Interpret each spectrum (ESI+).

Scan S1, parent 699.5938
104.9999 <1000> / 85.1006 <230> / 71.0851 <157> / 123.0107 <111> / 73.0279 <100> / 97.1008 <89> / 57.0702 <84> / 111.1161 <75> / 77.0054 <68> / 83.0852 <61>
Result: C42H83O5S+; most likely C42H82O5S as [M+H]+. No structure assigned. Estimated probability 0.88. It comes off at 13.6 min.
Possible structures for C42H82O5S [M+H]+ (probability): 30% octadecyl 3-(3-octadecoxy-3-oxopropyl)sulfinylpropanoate, CCCCCCCCCCCCCCCCCCOC(=O)CCS(=O)CCC(=O)OCCCCCCCCCCCCCCCCCC; 3% CC(C)CCCCCCCCCCCCCCCOC(=O)CC[S+]([O-])CCC(=O)OCCCCCCCCCCCCCCCC(C)C (in silico); 67% something else

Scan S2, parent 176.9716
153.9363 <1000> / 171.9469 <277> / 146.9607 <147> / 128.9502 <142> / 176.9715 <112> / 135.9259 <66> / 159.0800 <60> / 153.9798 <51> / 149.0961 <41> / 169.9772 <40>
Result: Likely inorganic or metal-containing ion. Estimated probability 0.80. It comes off at 14.1 min.

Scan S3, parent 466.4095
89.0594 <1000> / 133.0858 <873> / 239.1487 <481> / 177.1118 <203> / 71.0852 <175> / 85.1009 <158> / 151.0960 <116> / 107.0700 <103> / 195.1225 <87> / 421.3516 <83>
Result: [M+NH4]+ of C25H52O6; a weak lead is CCCCCCCCCCCCCCCOCCOCCOCCOCCOCCO or something close to it. Class: Organooxygen compounds. Estimated probability 0.51. It comes off at 11.0 min.
Possible structures for C25H52O6 [M+NH4]+ (probability): 51% CCCCCCCCCCCCCCCOCCOCCOCCOCCOCCO; 49% something else

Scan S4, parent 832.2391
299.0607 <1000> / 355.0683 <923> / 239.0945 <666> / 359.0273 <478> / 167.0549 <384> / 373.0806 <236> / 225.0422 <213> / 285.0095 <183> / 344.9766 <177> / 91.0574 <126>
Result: Likely siloxane background ion. Estimated probability 0.95. It comes off at 13.2 min.

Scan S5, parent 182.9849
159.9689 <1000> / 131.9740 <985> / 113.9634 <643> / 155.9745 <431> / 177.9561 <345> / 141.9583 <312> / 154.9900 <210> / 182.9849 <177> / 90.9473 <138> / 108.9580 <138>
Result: Likely inorganic or metal-containing ion. Estimated probability 0.80. It comes off at 14.0 min.

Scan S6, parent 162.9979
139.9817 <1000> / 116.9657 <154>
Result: Likely inorganic or metal-containing ion. A better scan would help confirm this. Estimated probability 0.78. It comes off at 14.1 min.

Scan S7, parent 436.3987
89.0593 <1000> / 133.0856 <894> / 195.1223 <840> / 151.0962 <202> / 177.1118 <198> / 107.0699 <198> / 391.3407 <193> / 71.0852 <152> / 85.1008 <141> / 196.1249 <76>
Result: [M+NH4]+ of C24H50O5; a weak lead is 2-[2-[2-(2-hexadecoxyethoxy)ethoxy]ethoxy]ethanol, CCCCCCCCCCCCCCCCOCCOCCOCCOCCO or something close to it. Estimated probability 0.69. It comes off at 11.4 min.
Possible structures for C24H50O5 [M+NH4]+ (probability): 69% 2-[2-[2-(2-hexadecoxyethoxy)ethoxy]ethoxy]ethanol, CCCCCCCCCCCCCCCCOCCOCCOCCOCCO; 31% something else

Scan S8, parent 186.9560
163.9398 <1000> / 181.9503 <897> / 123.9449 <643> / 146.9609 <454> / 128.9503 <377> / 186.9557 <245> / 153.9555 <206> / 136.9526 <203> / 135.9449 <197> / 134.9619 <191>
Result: Likely inorganic or metal-containing ion. Estimated probability 0.80. It comes off at 14.2 min.

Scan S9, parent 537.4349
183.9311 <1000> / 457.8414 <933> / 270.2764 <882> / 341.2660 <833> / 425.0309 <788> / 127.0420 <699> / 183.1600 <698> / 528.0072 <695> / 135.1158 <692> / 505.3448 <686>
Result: Best ion formula, uncertain: C29H61O8+. A better scan would help confirm this. It comes off at 10.8 min.

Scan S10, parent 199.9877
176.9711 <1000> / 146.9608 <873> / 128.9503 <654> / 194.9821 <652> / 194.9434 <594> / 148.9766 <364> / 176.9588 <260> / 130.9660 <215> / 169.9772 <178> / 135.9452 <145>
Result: Likely inorganic or metal-containing ion. Estimated probability 0.80. It comes off at 14.2 min.

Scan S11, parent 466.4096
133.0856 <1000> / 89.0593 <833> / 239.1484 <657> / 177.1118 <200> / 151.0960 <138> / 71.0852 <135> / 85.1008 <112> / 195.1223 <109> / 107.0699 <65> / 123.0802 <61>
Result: [M+NH4]+ of C25H52O6; a weak lead is CCCCCCCCCCCCCCCOCCOCCOCCOCCOCCO or something close to it. Class: Organooxygen compounds. Estimated probability 0.51. It comes off at 10.9 min.
Possible structures for C25H52O6 [M+NH4]+ (probability): 51% CCCCCCCCCCCCCCCOCCOCCOCCOCCOCCO; 49% something else

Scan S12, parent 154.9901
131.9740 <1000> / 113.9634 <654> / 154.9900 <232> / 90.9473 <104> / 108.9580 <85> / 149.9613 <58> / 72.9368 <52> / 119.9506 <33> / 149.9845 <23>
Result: Likely inorganic or metal-containing ion. Estimated probability 0.80. It comes off at 14.0 min.

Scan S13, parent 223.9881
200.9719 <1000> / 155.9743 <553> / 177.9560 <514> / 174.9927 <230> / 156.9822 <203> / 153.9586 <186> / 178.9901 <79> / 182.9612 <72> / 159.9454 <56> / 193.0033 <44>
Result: Likely inorganic or metal-containing ion. Estimated probability 0.80. It comes off at 14.1 min.

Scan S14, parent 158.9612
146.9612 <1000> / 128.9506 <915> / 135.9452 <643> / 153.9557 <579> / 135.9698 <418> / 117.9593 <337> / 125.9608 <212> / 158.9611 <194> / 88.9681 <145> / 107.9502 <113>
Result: Likely inorganic or metal-containing ion. Estimated probability 0.80. It comes off at 14.0 min.

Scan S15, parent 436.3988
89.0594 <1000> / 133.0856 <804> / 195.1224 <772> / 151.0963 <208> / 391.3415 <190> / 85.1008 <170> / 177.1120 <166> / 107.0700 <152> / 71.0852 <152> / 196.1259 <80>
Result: [M+NH4]+ of C24H50O5; a weak lead is 2-[2-[2-(2-hexadecoxyethoxy)ethoxy]ethoxy]ethanol, CCCCCCCCCCCCCCCCOCCOCCOCCOCCO or something close to it. Estimated probability 0.70. It comes off at 11.4 min.
Possible structures for C24H50O5 [M+NH4]+ (probability): 70% 2-[2-[2-(2-hexadecoxyethoxy)ethoxy]ethoxy]ethanol, CCCCCCCCCCCCCCCCOCCOCCOCCOCCO; 30% something else

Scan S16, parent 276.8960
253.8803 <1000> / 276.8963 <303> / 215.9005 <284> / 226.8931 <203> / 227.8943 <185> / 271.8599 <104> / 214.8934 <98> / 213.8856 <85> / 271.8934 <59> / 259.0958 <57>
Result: Likely inorganic or metal-containing ion. Estimated probability 0.80. It comes off at 14.1 min.

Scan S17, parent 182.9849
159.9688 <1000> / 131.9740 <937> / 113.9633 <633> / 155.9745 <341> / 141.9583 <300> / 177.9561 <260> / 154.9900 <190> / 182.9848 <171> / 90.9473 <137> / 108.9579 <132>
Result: Likely inorganic or metal-containing ion. Estimated probability 0.80. It comes off at 14.0 min.

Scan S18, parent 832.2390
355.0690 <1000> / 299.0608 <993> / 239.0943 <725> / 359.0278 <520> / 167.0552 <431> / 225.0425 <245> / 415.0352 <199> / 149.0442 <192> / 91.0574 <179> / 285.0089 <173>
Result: Likely siloxane background ion. Estimated probability 0.95. It comes off at 13.0 min.

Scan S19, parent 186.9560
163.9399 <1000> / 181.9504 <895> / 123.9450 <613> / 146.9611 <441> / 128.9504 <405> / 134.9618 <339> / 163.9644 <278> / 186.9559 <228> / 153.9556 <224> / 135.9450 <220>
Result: Likely inorganic or metal-containing ion. Estimated probability 0.80. It comes off at 14.1 min.

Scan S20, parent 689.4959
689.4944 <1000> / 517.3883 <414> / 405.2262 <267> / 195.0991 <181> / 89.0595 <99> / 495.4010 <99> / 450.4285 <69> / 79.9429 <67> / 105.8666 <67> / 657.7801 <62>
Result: Composition C39H70NaO8+; not identified further. A better scan would help confirm this. It comes off at 12.2 min.

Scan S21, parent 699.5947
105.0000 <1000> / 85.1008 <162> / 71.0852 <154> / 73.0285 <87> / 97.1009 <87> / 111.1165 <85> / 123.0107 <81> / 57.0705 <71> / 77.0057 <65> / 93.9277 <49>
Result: C42H83O5S+; most likely C42H82O5S as [M+H]+. No structure assigned. Estimated probability 0.85. It comes off at 13.9 min.
Possible structures for C42H82O5S [M+H]+ (probability): 30% octadecyl 3-(3-octadecoxy-3-oxopropyl)sulfinylpropanoate, CCCCCCCCCCCCCCCCCCOC(=O)CCS(=O)CCC(=O)OCCCCCCCCCCCCCCCCCC; 3% CC(C)CCCCCCCCCCCCCCCOC(=O)CC[S+]([O-])CCC(=O)OCCCCCCCCCCCCCCCC(C)C (in silico); 67% something else

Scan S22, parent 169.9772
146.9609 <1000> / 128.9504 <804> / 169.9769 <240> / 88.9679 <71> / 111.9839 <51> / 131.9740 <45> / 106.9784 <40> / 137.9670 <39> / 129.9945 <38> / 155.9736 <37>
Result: Likely inorganic or metal-containing ion. Estimated probability 0.80. It comes off at 14.0 min.

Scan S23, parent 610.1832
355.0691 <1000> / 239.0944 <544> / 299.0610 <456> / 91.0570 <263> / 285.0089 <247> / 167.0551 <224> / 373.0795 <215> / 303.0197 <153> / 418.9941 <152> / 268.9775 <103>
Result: Likely siloxane background ion. Estimated probability 0.95. It comes off at 13.6 min.

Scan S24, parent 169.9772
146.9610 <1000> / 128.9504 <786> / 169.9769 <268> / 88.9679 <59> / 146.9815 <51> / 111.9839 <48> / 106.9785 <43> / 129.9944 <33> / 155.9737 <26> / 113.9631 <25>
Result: Likely inorganic or metal-containing ion. Estimated probability 0.80. It comes off at 14.1 min.

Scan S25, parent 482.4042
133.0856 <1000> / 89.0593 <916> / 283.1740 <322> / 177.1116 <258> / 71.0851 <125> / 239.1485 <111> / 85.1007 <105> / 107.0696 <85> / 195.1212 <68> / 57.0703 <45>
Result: C25H56NO7+; most likely C25H52O7 as [M+NH4]+. No structure assigned. Class: Organooxygen compounds. Estimated probability 0.88. It comes off at 10.9 min.
Possible structures for C25H52O7 [M+NH4]+ (probability): 27% CCCCCCCCCCCCCOCCOCCOCCOCCOCCOCCO; 8% CCCCCCCCCCCC(C)OCCOCCOCCOCCOCCOCCO (in silico); 65% something else

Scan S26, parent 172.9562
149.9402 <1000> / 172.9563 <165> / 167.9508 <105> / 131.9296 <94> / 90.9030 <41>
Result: Likely inorganic or metal-containing ion. Estimated probability 0.80. It comes off at 14.0 min.

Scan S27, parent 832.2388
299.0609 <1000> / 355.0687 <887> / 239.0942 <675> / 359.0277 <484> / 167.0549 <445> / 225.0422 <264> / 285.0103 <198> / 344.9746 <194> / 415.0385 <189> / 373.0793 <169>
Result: Likely siloxane background ion. Estimated probability 0.95. It comes off at 13.2 min.

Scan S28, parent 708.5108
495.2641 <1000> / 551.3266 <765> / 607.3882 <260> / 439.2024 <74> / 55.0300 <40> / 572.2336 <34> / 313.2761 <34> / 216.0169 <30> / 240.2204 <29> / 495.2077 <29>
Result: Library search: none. Tentative formulas, best first: C44H71NO4P+ (62% of fragment height). It comes off at 13.2 min.

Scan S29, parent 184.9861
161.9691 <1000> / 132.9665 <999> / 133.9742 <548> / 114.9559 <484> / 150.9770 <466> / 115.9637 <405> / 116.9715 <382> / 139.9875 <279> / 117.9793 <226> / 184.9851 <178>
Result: Likely inorganic or metal-containing ion. Estimated probability 0.80. It comes off at 13.9 min.

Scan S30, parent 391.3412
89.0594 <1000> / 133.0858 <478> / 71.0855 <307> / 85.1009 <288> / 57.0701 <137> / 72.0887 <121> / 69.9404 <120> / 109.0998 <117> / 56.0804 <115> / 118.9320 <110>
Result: C22H47O5+; most likely C22H46O5 as [M+H]+. No structure assigned. A better scan would help confirm this. Estimated probability 0.90. It comes off at 10.7 min.
Possible structures for C22H46O5 [M+H]+ (probability): 13% 2-[2-[2-(2-tetradecoxyethoxy)ethoxy]ethoxy]ethanol, CCCCCCCCCCCCCCOCCOCCOCCOCCO; 87% something else

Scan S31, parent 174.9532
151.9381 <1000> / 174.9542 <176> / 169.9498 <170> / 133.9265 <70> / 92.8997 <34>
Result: Likely inorganic or metal-containing ion. Estimated probability 0.80. It comes off at 14.0 min.

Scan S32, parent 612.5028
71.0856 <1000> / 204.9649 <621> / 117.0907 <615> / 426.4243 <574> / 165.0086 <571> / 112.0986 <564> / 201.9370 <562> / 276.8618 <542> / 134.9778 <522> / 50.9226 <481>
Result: Composition C32H70NO9+; not identified further. A better scan would help confirm this. It comes off at 10.9 min.

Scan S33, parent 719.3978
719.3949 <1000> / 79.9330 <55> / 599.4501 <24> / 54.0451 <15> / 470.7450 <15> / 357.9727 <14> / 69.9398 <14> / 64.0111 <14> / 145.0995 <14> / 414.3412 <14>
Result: Best ion formula, uncertain: C37H60NaO12+. A better scan would help confirm this. It comes off at 12.0 min.

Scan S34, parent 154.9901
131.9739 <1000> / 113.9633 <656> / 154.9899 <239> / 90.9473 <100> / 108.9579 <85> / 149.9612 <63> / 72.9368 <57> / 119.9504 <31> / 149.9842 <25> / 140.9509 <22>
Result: Likely inorganic or metal-containing ion. Estimated probability 0.80. It comes off at 14.0 min.

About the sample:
Source given for the study: environmental samples
MS platform: LTQ Orbitrap Elite
Study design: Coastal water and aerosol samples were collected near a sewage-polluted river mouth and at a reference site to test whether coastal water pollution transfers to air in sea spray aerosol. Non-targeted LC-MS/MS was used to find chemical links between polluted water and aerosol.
Material: sea spray aerosol on filter
Dataset: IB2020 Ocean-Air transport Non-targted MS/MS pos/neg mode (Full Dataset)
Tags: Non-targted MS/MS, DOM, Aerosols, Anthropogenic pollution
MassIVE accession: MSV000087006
